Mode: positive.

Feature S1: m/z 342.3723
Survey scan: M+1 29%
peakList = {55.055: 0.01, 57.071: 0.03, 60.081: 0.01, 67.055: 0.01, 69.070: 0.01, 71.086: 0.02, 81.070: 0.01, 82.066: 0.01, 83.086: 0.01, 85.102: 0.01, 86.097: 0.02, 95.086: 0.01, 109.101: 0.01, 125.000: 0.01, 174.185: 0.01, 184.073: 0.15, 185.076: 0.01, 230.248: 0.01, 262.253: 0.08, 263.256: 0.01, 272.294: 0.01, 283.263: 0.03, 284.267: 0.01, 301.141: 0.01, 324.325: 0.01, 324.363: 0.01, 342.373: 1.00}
By mass alone: 95.086 C7H11+, 86.097 C5H12N+, 85.102 C6H13+, 83.086 C6H11+, 81.070 C6H9+, 71.086 C5H11+, 69.070 C5H9+. Formula: undetermined. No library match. Retention time: 821 s. CE 30.

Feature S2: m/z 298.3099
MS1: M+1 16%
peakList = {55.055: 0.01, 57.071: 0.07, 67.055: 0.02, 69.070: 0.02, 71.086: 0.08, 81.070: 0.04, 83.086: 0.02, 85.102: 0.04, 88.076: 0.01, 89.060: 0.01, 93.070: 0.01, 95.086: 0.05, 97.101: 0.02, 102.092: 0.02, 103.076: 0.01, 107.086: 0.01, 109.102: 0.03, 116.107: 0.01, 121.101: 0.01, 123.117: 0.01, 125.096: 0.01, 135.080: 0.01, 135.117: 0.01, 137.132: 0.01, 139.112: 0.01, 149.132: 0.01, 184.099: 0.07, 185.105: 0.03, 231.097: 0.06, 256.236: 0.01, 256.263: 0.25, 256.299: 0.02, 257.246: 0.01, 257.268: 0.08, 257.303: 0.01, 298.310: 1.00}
Likely formula C19H39NO ([M+H]+, ion C19H40NO+). Retention time: 822 s. CE 30.
Fragment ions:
- 298.310 = C19H40NO+ (precursor)
- 256.263 = C16H34NO+
- 135.117 = C10H15+
- 123.117 = C9H15+
- 121.101 = C9H13+
- 109.102 = C8H13+
- 102.092 = C5H12NO+
- 97.101 = C7H13+
- 95.086 = C7H11+
- 88.076 = C4H10NO+
- 85.102 = C6H13+
- 83.086 = C6H11+
- 81.070 = C6H9+
- 71.086 = C5H11+
- 69.070 = C5H9+
- 67.055 = C5H7+
- 57.071 = C4H9+

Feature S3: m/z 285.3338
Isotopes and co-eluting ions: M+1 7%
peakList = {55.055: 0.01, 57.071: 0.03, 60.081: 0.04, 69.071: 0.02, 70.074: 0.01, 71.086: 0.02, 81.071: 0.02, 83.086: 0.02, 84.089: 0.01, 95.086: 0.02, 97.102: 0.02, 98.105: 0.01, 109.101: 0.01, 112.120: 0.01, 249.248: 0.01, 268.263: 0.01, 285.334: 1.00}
By mass alone: 83.086 C6H11+, 81.071 C6H9+, 71.086 C5H11+, 69.071 C5H9+, 60.081 C3H10N+, 57.071 C4H9+, 55.055 C4H7+. Formula: undetermined. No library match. Retention time: 822 s. CE 30.

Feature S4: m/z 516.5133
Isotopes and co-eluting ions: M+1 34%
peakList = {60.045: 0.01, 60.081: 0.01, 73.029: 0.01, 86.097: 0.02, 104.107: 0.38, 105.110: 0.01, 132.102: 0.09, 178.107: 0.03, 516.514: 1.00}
Candidate ion formulas, none certain: C35H66NO+ (58% of fragment height). Assuming C35H66NO+: fragment formulas: 104.107 C5H14NO+, 86.097 C5H12N+. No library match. Retention time: 823 s. CE 30.

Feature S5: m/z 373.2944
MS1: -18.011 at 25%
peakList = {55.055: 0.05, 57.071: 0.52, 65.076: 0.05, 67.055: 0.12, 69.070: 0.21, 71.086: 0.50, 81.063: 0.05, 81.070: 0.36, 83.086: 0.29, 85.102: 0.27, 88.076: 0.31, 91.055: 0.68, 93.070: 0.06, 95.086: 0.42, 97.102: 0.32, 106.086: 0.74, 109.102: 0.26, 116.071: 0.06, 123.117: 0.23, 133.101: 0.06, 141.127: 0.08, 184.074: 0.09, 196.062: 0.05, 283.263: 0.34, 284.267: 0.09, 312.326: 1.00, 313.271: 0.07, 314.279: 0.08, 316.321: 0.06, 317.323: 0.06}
Likely formula C21H40O5 ([M+H]+, ion C21H41O5+). A better scan would help confirm this. Retention time: 823 s. CE 30.
Fragment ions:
- 283.263 = C18H35O2+
- 141.127 = C9H17O+
- 133.101 = C10H13+
- 123.117 = C9H15+
- 109.102 = C8H13+
- 97.102 = C7H13+
- 95.086 = C7H11+
- 93.070 = C7H9+
- 91.055 = C7H7+
- 85.102 = C6H13+
- 83.086 = C6H11+
- 81.070 = C6H9+
- 71.086 = C5H11+
- 69.070 = C5H9+
- 67.055 = C5H7+
- 57.071 = C4H9+
- 55.055 = C4H7+

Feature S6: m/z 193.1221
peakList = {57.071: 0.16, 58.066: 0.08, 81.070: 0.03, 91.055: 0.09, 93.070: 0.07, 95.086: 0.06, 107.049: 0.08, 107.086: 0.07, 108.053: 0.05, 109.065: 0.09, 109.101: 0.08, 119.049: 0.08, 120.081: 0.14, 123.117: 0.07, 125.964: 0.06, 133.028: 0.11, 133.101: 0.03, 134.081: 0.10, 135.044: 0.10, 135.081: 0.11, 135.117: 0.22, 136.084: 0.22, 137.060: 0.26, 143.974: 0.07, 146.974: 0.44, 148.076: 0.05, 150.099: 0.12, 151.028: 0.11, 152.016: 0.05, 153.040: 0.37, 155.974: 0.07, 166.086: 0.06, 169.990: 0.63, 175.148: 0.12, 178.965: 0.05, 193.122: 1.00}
Neutral losses: C4H8 to 137.060. By mass alone: 135.117 C10H15+, 135.081 C9H11O+, 133.101 C10H13+, 123.117 C9H15+, 120.081 C8H10N+, 109.101 C8H13+, 109.065 C7H9O+, 107.086 C8H11+, 107.049 C7H7O+, 95.086 C7H11+, 93.070 C7H9+, 91.055 C7H7+, 81.070 C6H9+, 58.066 C3H8N+. Commonly read as 120.081 (phenylalanine immonium), though other structures fit. Formula: undetermined. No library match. The spectrum may be mixed. Retention time: 823 s. CE 30.

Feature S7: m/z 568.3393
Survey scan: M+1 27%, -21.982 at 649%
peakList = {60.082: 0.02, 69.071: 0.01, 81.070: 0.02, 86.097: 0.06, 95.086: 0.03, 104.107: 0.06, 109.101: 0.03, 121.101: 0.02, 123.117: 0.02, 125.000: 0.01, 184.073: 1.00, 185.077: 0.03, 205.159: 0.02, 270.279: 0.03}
Likely the lipid LPC 22:6 (C30H50NO7P, [M+H]+). Retention time: 823 s. CE 30.
Fragment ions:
- 184.073 = C5H15NO4P+
- 104.107 = C5H14NO+
- 86.097 = C5H12N+

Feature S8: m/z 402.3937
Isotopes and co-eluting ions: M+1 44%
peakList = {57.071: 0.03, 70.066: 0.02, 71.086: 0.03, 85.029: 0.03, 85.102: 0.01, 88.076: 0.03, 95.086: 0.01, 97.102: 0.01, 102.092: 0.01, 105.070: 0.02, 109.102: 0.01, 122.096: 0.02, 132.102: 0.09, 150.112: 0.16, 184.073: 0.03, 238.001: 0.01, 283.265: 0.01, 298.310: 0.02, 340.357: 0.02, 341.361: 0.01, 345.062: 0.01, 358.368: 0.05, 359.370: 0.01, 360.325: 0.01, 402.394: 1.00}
[M]+ of C24H52NO3; a weak lead is tris(2-hydroxyethyl)-octadecylazanium, CCCCCCCCCCCCCCCCCC[N+](CCO)(CCO)CCO or something close to it. Retention time: 823 s. CE 30.
Structure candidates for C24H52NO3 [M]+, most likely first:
- 35% tris(2-hydroxyethyl)-octadecylazanium, CCCCCCCCCCCCCCCCCC[N+](CCO)(CCO)CCO
- 65% none of these
Fragment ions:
- 402.394 = C24H52NO3+ (precursor)
- 358.368 = C22H48NO2+
- 340.357 = C22H46NO+
- 298.310 = C19H40NO+
- 150.112 = C6H16NO3+
- 132.102 = C6H14NO2+
- 122.096 = C8H12N+
- 109.102 = C8H13+
- 105.070 = C8H9+
- 102.092 = C5H12NO+
- 95.086 = C7H11+
- 88.076 = C4H10NO+
- 85.102 = C6H13+
- 85.029 = C4H5O2+
- 71.086 = C5H11+
- 70.066 = C4H8N+
- 57.071 = C4H9+

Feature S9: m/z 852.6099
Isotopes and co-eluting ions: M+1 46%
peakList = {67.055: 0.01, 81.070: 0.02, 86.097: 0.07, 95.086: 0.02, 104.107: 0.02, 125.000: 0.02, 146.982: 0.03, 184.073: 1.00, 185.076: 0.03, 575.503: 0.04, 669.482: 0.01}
Likely the lipid PC 40:5;O (C48H86NO9P, [M+H]+). Retention time: 824 s. CE 30.
Fragment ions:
- 184.073 = C5H15NO4P+
- 86.097 = C5H12N+

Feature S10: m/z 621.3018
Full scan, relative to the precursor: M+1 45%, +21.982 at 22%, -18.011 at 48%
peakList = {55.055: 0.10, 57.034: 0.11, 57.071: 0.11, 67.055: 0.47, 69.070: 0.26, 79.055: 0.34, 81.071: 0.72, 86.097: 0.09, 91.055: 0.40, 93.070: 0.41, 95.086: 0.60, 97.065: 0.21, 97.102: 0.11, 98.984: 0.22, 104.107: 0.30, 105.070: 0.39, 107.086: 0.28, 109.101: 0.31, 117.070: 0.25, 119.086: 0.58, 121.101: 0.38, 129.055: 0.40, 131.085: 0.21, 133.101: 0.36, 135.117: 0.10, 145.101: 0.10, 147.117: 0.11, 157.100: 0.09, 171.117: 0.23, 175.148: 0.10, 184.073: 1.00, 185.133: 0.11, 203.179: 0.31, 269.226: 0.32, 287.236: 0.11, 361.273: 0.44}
By mass alone: 171.117 C13H15+, 147.117 C11H15+, 145.101 C11H13+, 135.117 C10H15+, 133.101 C10H13+, 131.085 C10H11+, 129.055 C6H9O3+, 121.101 C9H13+, 119.086 C9H11+, 117.070 C9H9+, 109.101 C8H13+, 107.086 C8H11+, 105.070 C8H9+, 104.107 C5H14NO+, 97.102 C7H13+, 97.065 C6H9O+, 95.086 C7H11+, 93.070 C7H9+, 91.055 C7H7+, 86.097 C5H12N+, 81.071 C6H9+, 79.055 C6H7+, 69.070 C5H9+, 67.055 C5H7+, 57.034 C3H5O+. Commonly read as 104.107 (choline), 91.055 (benzyl or tropylium), though other structures fit. Formula: undetermined. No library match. Retention time: 824 s. CE 30.

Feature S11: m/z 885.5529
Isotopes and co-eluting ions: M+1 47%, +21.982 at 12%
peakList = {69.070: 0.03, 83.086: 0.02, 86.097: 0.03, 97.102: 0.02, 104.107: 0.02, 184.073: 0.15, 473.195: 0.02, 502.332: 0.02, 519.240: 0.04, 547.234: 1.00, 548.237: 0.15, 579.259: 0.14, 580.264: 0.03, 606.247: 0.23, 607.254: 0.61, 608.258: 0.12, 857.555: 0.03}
[M+H]+ of C55H72N4O6; a weak lead is Pheophytin-b, C=Cc1c(C)c2cc3nc(c4c5[nH]c(cc6nc(cc1[nH]2)C(C=O)=C6CC)c(C)c5C(=O)C4C(=O)OC)C(CCC(=O)OCC=C(C)CCCC(C)CCCC(C)CCCC(C)C)C3C or something close to it. Class: Tetrapyrroles and derivatives. Retention time: 824 s. CE 30.
Structure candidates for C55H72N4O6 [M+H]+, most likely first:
- 65% Pheophytin-b, C=Cc1c(C)c2cc3nc(c4c5[nH]c(cc6nc(cc1[nH]2)C(C=O)=C6CC)c(C)c5C(=O)C4C(=O)OC)C(CCC(=O)OCC=C(C)CCCC(C)CCCC(C)CCCC(C)C)C3C
- 35% none of these
Fragment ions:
- 607.254 = C35H35N4O6+
- 606.247 = C35H34N4O6+•
- 579.259 = C34H35N4O5+
- 547.234 = C33H31N4O4+
- 519.240 = C32H31N4O3+
- 184.073 = C9H12O4+•

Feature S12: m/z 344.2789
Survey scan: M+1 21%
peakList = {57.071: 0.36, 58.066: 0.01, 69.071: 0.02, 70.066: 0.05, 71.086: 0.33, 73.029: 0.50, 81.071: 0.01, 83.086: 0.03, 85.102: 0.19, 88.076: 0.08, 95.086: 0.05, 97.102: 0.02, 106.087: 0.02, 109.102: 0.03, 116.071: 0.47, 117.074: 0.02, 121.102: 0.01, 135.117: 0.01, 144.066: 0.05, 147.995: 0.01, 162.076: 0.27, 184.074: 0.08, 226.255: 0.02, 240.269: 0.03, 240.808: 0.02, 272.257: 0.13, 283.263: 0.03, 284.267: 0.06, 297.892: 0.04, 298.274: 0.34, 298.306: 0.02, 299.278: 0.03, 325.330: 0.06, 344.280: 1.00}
Tentative composition C19H38NO4+. Retention time: 825 s. CE 30.
Fragment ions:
- 344.280 = C19H38NO4+ (precursor)
- 298.274 = C18H36NO2+
- 283.263 = C18H35O2+
- 240.269 = C16H34N+
- 162.076 = C6H12NO4+
- 144.066 = C6H10NO3+
- 116.071 = C5H10NO2+
- 109.102 = C8H13+
- 106.087 = C4H12NO2+
- 95.086 = C7H11+
- 88.076 = C4H10NO+
- 85.102 = C6H13+
- 83.086 = C6H11+
- 73.029 = C3H5O2+
- 71.086 = C5H11+
- 70.066 = C4H8N+
- 69.071 = C5H9+
- 57.071 = C4H9+

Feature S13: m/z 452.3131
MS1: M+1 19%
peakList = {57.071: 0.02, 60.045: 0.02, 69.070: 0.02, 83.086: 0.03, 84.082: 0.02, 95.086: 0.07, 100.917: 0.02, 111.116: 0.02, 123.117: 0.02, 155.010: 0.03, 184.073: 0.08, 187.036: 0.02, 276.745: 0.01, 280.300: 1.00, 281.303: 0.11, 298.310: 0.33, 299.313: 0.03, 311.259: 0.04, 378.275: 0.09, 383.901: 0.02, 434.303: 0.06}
Tentatively the lipid LPE O-17:1 (C22H46NO6P, [M+H]+). Retention time: 825 s. CE 30.
Fragment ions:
- 434.303 = C22H45NO5P+
- 280.300 = C19H38N+
- 184.073 = C5H15NO4P+
- 95.086 = C7H11+

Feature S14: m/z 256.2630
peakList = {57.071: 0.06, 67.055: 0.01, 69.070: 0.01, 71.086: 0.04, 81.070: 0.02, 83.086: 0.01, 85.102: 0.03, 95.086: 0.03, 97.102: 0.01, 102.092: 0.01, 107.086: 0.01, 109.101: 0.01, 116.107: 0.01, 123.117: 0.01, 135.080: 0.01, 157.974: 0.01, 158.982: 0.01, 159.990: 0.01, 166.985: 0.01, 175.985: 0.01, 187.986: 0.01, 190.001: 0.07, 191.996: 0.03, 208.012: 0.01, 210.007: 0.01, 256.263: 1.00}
Composition C16H34NO+; not identified further. Class: Fatty Acyls. The spectrum may be mixed. Retention time: 825 s. CE 30.
Fragment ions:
- 256.263 = C16H34NO+ (precursor)
- 123.117 = C9H15+
- 116.107 = C6H14NO+
- 109.101 = C8H13+
- 107.086 = C8H11+
- 102.092 = C5H12NO+
- 97.102 = C7H13+
- 95.086 = C7H11+
- 85.102 = C6H13+
- 83.086 = C6H11+
- 81.070 = C6H9+
- 71.086 = C5H11+
- 69.070 = C5H9+
- 67.055 = C5H7+
- 57.071 = C4H9+

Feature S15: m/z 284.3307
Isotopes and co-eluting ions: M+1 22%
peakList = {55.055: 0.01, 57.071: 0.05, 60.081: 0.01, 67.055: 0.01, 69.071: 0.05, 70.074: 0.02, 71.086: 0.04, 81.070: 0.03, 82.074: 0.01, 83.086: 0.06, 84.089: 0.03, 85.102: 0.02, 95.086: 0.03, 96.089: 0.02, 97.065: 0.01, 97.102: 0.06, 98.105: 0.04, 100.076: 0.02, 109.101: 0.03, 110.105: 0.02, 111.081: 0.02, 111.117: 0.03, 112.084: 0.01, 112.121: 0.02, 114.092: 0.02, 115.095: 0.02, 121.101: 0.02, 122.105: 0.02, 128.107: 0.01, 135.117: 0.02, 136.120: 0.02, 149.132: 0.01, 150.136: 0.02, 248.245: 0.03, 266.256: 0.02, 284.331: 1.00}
Tentative composition C19H42N+. Retention time: 825 s. CE 30.

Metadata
Source: Mus musculus
MS platform: Thermo Q Exactive Orbitrap
Study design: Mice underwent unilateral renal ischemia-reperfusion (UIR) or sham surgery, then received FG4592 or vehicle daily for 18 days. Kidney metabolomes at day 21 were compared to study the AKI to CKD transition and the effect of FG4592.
Strain: C57BL/6
Material: kidney
Method: positive mode
Treatment: unilateral ischemia-reperfusion (UIR)
Time: day 21 after surgery
Dataset: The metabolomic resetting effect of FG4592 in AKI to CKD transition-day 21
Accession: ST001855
